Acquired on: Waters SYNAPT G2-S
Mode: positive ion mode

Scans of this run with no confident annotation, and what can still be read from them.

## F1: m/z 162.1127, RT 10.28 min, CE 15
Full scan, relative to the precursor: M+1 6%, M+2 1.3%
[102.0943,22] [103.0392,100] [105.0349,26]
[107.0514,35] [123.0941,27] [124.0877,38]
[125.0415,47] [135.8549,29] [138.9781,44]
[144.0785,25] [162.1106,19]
Ion formula probably C7H16NO3+. Much of the strong signal is not assigned to this ion.

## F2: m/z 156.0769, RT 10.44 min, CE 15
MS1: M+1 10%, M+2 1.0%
[101.0606,47](C5H9O2+) [110.0714,100](C5H8N3+) [110.0753,20]
[111.1305,11]
Likely formula C6H9N3O2 ([M+H]+, ion C6H10N3O2+). Confidence 0.78.
Possible structures for C6H9N3O2 [M+H]+ (probability): 12% histidine, NC(Cc1c[nH]cn1)C(=O)O | 10% Cc1ncc(N)n1CC(=O)O (in silico) | 78% other

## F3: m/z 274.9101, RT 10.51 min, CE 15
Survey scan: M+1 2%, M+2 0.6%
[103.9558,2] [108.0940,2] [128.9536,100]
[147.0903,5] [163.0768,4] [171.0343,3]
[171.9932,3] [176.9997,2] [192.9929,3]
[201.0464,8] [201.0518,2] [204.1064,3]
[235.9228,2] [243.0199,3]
Reads as inorganic or metal-containing ion. Confidence 0.80.

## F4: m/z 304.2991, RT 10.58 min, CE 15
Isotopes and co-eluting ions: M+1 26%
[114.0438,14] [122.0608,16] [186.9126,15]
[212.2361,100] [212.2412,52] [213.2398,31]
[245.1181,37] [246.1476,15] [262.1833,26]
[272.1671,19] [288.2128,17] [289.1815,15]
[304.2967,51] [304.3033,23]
Tentatively Benzododecinium, CCCCCCCCCCCC[N+](C)(C)Cc1ccccc1 or a related isomer (C21H38N, [M]+). Much of the strong signal is not assigned to this ion.

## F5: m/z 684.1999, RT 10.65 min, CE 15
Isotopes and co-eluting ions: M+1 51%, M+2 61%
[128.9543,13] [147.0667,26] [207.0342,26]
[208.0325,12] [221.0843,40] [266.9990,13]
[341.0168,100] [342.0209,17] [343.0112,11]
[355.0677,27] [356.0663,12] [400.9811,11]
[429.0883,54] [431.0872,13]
Reads as siloxane background ion. Confidence 0.95.

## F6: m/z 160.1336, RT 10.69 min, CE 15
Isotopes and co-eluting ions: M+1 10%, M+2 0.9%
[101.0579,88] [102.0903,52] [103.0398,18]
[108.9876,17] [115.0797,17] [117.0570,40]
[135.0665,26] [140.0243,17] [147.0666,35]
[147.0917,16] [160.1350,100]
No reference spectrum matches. No confident formula.

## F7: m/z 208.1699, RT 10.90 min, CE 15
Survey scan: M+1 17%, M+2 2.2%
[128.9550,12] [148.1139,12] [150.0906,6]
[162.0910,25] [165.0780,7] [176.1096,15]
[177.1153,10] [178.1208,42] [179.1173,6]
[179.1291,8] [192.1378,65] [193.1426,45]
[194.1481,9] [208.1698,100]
Ion formula probably C13H22NO+. A better scan would help confirm this.

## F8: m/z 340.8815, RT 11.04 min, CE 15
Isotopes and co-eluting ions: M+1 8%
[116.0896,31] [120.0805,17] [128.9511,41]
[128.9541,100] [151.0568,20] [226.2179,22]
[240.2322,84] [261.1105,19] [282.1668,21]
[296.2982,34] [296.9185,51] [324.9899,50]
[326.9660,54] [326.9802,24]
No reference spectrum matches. No confident formula. By mass alone: 120.0805 C8H10N+. Commonly read as 120.0805 (phenylalanine immonium), though other structures fit.
